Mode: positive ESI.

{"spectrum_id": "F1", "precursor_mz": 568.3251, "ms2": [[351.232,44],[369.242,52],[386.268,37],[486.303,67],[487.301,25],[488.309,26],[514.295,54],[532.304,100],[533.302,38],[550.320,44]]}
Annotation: Mass differences fit H2O to 550.320, 2 H2O to 532.304, 3 H2O to 514.295. Tentative formulas, best first: C31H47NNaO7+ (94% of fragment height). Retention time: 5.6 min.

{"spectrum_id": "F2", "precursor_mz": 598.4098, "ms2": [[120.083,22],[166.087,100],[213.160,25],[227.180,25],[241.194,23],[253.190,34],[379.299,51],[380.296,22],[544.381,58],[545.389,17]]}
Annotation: C36H56NO6+; most likely C36H55NO6 as [M+H]+. No structure assigned. Class: Steroids and steroid derivatives. Retention time: 5.9 min.
Assigned peaks: 545.389 C33H53O6+ loss of C3H3N | 544.381 C36H50NO3+ loss of 3 H2O | 380.296 C26H38NO+ | 379.299 C27H39O+ | 241.194 C18H25+ | 227.180 C17H23+ | 166.087 C9H12NO2+ | 120.083 C8H10N+
Candidates for C36H55NO6 [M+H]+, with the chance of each: CC(CCCC(C)C1CCC2C3C(O)CC4CC(O)CCC4(C)C3CC(O)C12C)C(=O)NC(Cc1ccccc1)C(=O)O (in silico): 0.19 | CCC1C(O)C2C(CC(O)C3(C)C(C(C)CC(C)C(=O)NC(Cc4ccccc4)C(=O)O)CCC23)C2(C)CCC(O)CC12 (in silico): 0.03 | something else: 0.78

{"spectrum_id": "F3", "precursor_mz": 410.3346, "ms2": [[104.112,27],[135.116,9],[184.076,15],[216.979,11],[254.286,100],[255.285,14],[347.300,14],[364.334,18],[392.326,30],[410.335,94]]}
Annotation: Mass differences fit H2O to 392.326, CH2O2 to 364.334. Tentative formulas, best first: C23H44N3O3+ (51% of fragment height). Retention time: 6.0 min.

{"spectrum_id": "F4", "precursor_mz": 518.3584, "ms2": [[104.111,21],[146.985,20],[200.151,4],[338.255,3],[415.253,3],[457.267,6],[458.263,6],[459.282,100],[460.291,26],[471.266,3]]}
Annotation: C25H54NNaO6P+; most likely C25H54NO6P as [M+Na]+. No structure assigned. Class: Glycerophospholipids. This scan alone may not settle the call. Retention time: 6.2 min.
Assigned peaks: 459.282 C22H45NaO6P+ loss of C3H9N | 146.985 C4H4O4P+

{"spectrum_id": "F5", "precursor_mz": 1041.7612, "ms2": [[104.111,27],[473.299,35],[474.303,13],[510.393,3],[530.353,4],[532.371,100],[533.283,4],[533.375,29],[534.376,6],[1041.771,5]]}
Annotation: Ion formula C52H112N2NaO12P2+; adduct and structure open. This ion alone may not settle the call. Much of the strong signal is not assigned to this ion. Retention time: 6.6 min.

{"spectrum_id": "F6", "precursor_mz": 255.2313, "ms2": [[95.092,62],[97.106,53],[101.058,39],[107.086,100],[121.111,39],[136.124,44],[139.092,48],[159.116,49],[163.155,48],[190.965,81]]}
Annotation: C16H31O2+; most likely C16H30O2 as [M+H]+. No structure assigned. Much of the strong signal is not assigned to this ion. Retention time: 6.6 min.

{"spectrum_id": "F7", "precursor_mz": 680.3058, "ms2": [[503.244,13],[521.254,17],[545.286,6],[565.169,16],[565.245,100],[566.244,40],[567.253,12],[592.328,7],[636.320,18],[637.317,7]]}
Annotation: Mass differences fit CO2 to 636.320. Tentative formulas, best first: C37H46NO11+ (84% of fragment height). Retention time: 6.6 min.

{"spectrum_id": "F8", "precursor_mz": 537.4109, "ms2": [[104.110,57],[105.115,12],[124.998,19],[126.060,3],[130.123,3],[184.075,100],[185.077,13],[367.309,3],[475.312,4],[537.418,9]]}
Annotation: A weak lead: LPC O-20:1, C28H58NO6P, [M+H]+. The selected precursor is its M+1 isotope peak. Retention time: 6.7 min.

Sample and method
Source given for the study: animalia
Acquired on: maXis
Preparation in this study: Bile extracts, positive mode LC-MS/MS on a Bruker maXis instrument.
Material: bile
Method: positive mode LC-MS/MS, maXis
Study: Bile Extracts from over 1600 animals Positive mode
Tags: Bile Acids, Animals, Bile Salts
